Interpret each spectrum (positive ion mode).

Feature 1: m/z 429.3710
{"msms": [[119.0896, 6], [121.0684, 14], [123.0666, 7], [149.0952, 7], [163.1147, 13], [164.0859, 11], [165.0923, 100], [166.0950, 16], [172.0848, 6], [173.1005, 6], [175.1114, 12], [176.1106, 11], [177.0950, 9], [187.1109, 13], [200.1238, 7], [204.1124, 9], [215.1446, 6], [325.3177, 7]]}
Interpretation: Ion formula C29H49O2+; adduct and structure open. tR 11.8 min.

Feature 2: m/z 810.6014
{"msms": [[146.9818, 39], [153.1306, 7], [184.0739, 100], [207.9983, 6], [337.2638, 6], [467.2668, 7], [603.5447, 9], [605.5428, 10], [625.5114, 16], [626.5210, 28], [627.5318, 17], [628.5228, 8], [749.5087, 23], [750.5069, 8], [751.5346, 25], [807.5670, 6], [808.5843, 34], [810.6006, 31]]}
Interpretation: Tentative composition C46H85NO8P+. tR 12.0 min.

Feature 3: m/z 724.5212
{"msms": [[120.9665, 35], [164.0107, 28], [184.0734, 100], [279.2650, 37, "C17H36NaO+"], [337.2715, 74, "C19H38NaO3+"], [390.2754, 23], [441.2347, 14], [523.4715, 11, "C33H63O4+"], [559.4973, 14], [561.5271, 11], [581.4885, 13], [585.5339, 12, "C36H74O3P+"], [669.4413, 22], [679.4597, 18], [681.4735, 36], [682.4864, 19], [722.5074, 16], [724.5197, 48, "C39H76NNaO7P+ (precursor)"]]}
Interpretation: Tentative composition C39H76NNaO7P+. This scan alone may not settle the call. (p = 0.67). tR 11.5 min.

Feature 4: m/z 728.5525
{"msms": [[135.1160, 9, "C10H15+"], [146.9836, 27, "C4H4O4P+"], [164.0074, 11], [184.0737, 100], [307.3000, 9, "C21H39O+"], [337.2742, 73, "C21H37O3+"], [338.2758, 23], [339.2905, 60, "C24H37N+•"], [340.2943, 11], [390.2819, 14], [392.2935, 12], [523.4695, 12, "C33H63O4+"], [545.4559, 11, "C35H61O4+"], [585.5233, 8, "C39H69O3+"], [587.5411, 14, "C39H71O3+"], [669.4471, 21], [682.4816, 11], [725.5229, 9]]}
Interpretation: Tentative composition C41H79NO7P+. (p = 0.80). tR 11.3 min.

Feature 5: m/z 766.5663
{"msms": [[86.0947, 3], [109.1013, 3], [146.9825, 15, "C2H5NaO4P+"], [164.0091, 5, "C2H8NNaO4P+"], [184.0736, 100], [185.0807, 4, "C9H13O4+"], [561.5211, 4], [563.5407, 3], [583.5016, 4], [585.5137, 3], [625.5101, 3], [626.5156, 3], [627.5217, 5], [628.5301, 3], [707.4990, 18, "C39H73NaO7P+ loss of C3H9N"], [708.4944, 6, "C38H72NNaO7P+ loss of C4H10"], [709.5150, 13, "C39H75NaO7P+ loss of C3H7N"], [766.5696, 10]]}
Interpretation: Tentative composition C42H82NNaO7P+. Class: Glycerophospholipids. (p = 0.57). tR 11.0 min.

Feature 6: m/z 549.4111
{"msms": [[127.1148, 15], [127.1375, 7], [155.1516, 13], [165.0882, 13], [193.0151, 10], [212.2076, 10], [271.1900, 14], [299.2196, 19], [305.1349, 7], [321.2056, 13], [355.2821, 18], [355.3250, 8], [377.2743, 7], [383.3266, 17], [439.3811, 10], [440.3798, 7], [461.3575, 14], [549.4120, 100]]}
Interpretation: Likely formula C31H58O6 ([M+Na]+, ion C31H58NaO6+). tR 12.1 min.

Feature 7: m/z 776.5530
{"msms": [[164.0089, 4], [184.0732, 100], [184.1084, 3], [185.0771, 13], [186.0769, 14], [361.2702, 4], [385.2725, 14, "C25H37O3+"], [386.2709, 3], [387.2899, 6, "C25H39O3+"], [389.3046, 7, "C25H41O3+"], [390.2749, 5, "C20H41NO4P+"], [429.0839, 3], [633.5262, 5], [731.4985, 9, "C43H72O7P+ loss of C2H7N"], [732.5051, 6], [733.5101, 6], [774.5354, 15], [774.6352, 8]]}
Interpretation: Tentative composition C45H79NO7P+. (p = 0.64). tR 11.2 min.

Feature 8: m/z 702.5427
{"msms": [[184.0741, 100], [185.0785, 6], [252.2671, 10], [264.2676, 86, "C18H34N+"], [265.2721, 13], [279.2662, 9], [282.2796, 15, "C18H36NO+"], [337.2732, 49, "C21H37O3+"], [338.2760, 11], [339.2880, 53, "C21H39O3+"], [340.2907, 12], [364.2608, 11, "C18H39NO4P+"], [365.2639, 5], [502.4940, 7], [520.5078, 16, "C34H66NO2+"], [521.5179, 6], [561.5233, 5, "C37H69O3+"], [682.5650, 7]]}
Interpretation: Tentative composition C39H77NO7P+. Class: Glycerophospholipids. (p = 0.79). tR 11.0 min.

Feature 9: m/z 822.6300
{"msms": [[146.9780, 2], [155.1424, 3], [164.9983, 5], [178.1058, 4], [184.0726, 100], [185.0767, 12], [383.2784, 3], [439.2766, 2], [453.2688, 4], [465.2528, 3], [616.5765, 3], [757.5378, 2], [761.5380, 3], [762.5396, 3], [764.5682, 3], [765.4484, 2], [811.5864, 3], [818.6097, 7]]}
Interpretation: A weak lead: PC O-40:6, C48H86NO7P, [M+H]+. What was isolated is the M+2 isotope of that ion. (p = 0.52). tR 11.2 min.

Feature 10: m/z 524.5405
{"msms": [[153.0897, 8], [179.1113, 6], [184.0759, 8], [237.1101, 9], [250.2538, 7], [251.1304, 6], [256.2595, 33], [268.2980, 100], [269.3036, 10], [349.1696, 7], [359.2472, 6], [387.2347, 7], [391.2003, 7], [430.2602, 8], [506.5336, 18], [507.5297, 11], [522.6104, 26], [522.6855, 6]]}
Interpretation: Ion formula C34H70NO2+; adduct and structure open. This scan alone may not settle the call. tR 11.4 min.

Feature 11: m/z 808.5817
{"msms": [[123.1140, 8], [146.9820, 34], [184.0750, 100], [208.0042, 11], [283.1761, 8], [339.2901, 8, "C21H39O3+"], [472.3535, 8, "C26H51NO4P+"], [506.3794, 8], [603.5363, 15], [605.5371, 8], [625.5055, 16], [626.5160, 13, "C40H68NO4+"], [747.4791, 8], [749.5042, 29], [750.5151, 14], [751.5096, 22], [806.5555, 9], [808.5818, 44, "C46H83NO8P+ (precursor)"]]}
Interpretation: Likely the lipid PC 38:5 (C46H82NO8P, [M+H]+). (p = 0.78). tR 11.9 min.

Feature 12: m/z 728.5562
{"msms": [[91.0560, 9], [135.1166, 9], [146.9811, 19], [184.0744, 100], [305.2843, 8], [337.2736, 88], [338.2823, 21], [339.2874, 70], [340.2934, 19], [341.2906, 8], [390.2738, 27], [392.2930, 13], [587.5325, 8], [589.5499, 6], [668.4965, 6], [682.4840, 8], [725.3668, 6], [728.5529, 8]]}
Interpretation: Ion formula C41H79NO7P+; adduct and structure open. This scan alone may not settle the call. tR 11.8 min.

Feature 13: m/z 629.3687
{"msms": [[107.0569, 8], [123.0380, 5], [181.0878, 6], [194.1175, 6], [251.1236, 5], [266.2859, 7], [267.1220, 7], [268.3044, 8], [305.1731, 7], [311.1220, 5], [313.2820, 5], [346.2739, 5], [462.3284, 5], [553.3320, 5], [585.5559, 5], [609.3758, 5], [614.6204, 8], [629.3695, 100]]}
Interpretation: Tentative composition C38H55NaO4P+. Another ion of the same compound would help confirm this. tR 11.6 min.

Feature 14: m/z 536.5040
{"msms": [[97.1082, 4], [119.0853, 3], [236.2416, 9], [250.2529, 4, "C17H32N+"], [251.2518, 3], [253.1066, 3], [262.2535, 100, "C18H32N+"], [263.2535, 11], [264.2709, 5], [279.2100, 2], [280.2668, 9], [281.2675, 4], [282.2766, 20], [282.3157, 4], [283.2873, 3], [299.3107, 3], [488.4844, 3], [518.4908, 4, "C34H64NO2+ loss of H2O"]]}
Interpretation: A weak lead: Cer 34:2;O2, C34H65NO3, [M+H]+. (p = 0.52). tR 11.4 min.

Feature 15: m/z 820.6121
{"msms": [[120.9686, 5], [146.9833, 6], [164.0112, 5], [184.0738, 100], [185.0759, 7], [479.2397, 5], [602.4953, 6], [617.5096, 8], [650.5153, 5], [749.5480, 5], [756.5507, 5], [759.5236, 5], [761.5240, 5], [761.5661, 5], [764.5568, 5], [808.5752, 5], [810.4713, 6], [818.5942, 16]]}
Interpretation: A weak lead: PC O-40:7, C48H84NO7P, [M+H]+. What was isolated is the M+2 isotope of that ion. (p = 0.53). tR 11.2 min.

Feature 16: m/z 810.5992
{"msms": [[135.1204, 4], [146.9845, 16, "C4H4O4P+"], [184.0737, 100], [208.0032, 5], [337.2786, 6], [605.5497, 4], [606.5552, 3], [607.5638, 3], [625.5180, 6], [627.5248, 7], [628.5397, 3], [749.5050, 12], [750.5226, 7], [751.5210, 7], [752.5125, 4], [753.5384, 4], [808.5845, 17], [810.5945, 19, "C46H85NO8P+ (precursor)"]]}
Interpretation: Likely formula C46H84NO8P ([M+H]+, ion C46H85NO8P+). (p = 0.90). tR 11.4 min.

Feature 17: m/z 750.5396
{"msms": [[119.0821, 5], [120.9689, 9, "C2H2O4P+"], [164.0083, 5], [184.0739, 100], [185.0746, 22], [337.2765, 6], [361.2720, 8, "C23H37O3+"], [385.2788, 9], [389.3041, 13, "C25H41O3+"], [392.2849, 6], [549.4894, 5], [571.4794, 13], [606.5527, 6], [607.5528, 9], [611.5284, 5], [612.5509, 5], [707.4990, 14, "C41H72O7P+ loss of C2H5N"], [708.5005, 6]]}
Interpretation: Tentative composition C43H77NO7P+. (p = 0.74). tR 12.1 min.

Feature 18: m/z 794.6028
{"msms": [[146.9828, 9], [164.0097, 4, "C4H7NO4P+"], [184.0735, 100], [184.1283, 3], [185.0739, 6], [186.0770, 2], [587.5432, 3], [589.5495, 4], [610.5259, 3], [733.5164, 11], [734.5149, 7], [735.5305, 10, "C43H76O7P+ loss of C3H9N"], [736.5355, 2], [737.5387, 4], [791.5911, 2], [792.5317, 2], [792.5845, 10], [794.6099, 13, "C46H85NO7P+ (precursor)"]]}
Interpretation: Tentative composition C46H85NO7P+. (p = 0.63). tR 10.9 min.

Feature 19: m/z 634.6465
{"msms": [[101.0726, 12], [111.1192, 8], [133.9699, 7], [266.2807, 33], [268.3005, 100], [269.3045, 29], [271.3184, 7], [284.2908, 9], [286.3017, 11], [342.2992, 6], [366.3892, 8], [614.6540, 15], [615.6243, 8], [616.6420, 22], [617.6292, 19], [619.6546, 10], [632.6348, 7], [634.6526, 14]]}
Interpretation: Tentative composition C42H84NO2+. tR 11.4 min.

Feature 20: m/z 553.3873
{"msms": [[127.1112, 2], [171.1299, 2], [189.0482, 2], [193.1936, 4], [195.1042, 2], [263.2748, 3], [280.2571, 2], [282.2785, 4], [311.2853, 2], [313.1799, 100, "C15H30NaO3S+"], [314.1854, 13], [315.1895, 6], [331.2065, 2], [550.3237, 2], [550.4006, 3], [550.6296, 23], [551.6306, 9], [553.3881, 26, "C30H58NaO5S+ (precursor)"]]}
Interpretation: Tentative composition C30H58NaO5S+. (p = 0.50). tR 10.9 min.
Possible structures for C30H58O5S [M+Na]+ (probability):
0.25 Didodecyl 3,3'-sulphinylbispropionate, CCCCCCCCCCCCOC(=O)CC[S+]([O-])CCC(=O)OCCCCCCCCCCCC
0.75 something else

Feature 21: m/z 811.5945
{"msms": [[146.9902, 16], [184.0738, 100], [208.0061, 7], [262.0437, 6], [337.2701, 8, "C16H37N2O5+"], [362.2614, 8], [479.3583, 6], [537.4590, 6], [549.4979, 10], [626.5110, 5], [627.5080, 5], [667.4250, 9], [750.5057, 11], [751.5289, 7, "C43H76O8P+ loss of C2H8N2"], [782.5537, 10], [799.5242, 7], [808.5590, 9]]}
Interpretation: Tentative composition C45H84N2O8P+. tR 11.8 min.

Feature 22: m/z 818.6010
{"msms": [[86.0946, 4], [146.9825, 5], [159.1327, 4], [184.0739, 100], [185.0755, 11], [186.0793, 6], [223.0901, 4], [283.2484, 4], [347.1458, 4], [674.6774, 4], [751.5627, 4], [757.5118, 13], [758.5179, 6], [759.5283, 14, "C45H76O7P+ loss of C3H9N"], [760.5381, 5], [761.5582, 8], [810.5970, 4], [816.5854, 18]]}
Interpretation: Likely the lipid PC O-40:7 (C48H84NO7P, [M+H]+). This scan alone may not settle the call. (p = 0.75). tR 10.9 min.

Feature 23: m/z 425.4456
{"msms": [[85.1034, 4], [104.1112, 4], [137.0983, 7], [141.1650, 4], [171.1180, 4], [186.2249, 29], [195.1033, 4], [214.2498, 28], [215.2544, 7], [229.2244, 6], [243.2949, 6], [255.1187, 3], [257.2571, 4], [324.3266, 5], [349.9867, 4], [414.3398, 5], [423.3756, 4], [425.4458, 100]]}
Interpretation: Tentative composition C27H57N2O+. This scan alone may not settle the call. tR 11.3 min.

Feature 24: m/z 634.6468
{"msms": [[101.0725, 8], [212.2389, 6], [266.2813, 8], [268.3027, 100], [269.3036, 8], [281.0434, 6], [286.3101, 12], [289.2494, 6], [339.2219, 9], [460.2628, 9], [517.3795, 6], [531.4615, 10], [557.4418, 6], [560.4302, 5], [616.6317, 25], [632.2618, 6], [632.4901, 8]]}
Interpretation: Ion formula C42H84NO2+; adduct and structure open. This scan alone may not settle the call. Some main peaks are unassigned, so the spectrum may be mixed. tR 11.0 min.

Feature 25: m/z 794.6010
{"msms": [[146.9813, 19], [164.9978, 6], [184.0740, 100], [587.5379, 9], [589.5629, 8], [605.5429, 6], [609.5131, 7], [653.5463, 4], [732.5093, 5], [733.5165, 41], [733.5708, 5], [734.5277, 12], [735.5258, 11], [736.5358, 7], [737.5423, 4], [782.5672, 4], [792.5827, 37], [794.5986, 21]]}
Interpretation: Ion formula C46H85NO7P+; adduct and structure open. This scan alone may not settle the call. tR 11.4 min.

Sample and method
Source: Homo sapiens
Instrument: maXis
Method: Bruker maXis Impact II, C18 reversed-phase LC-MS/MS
Material: sputum
Clinical group: cystic fibrosis
Extract: ethyl acetate and methanol
Study: Longitudinal CF Sputum Samples
MassIVE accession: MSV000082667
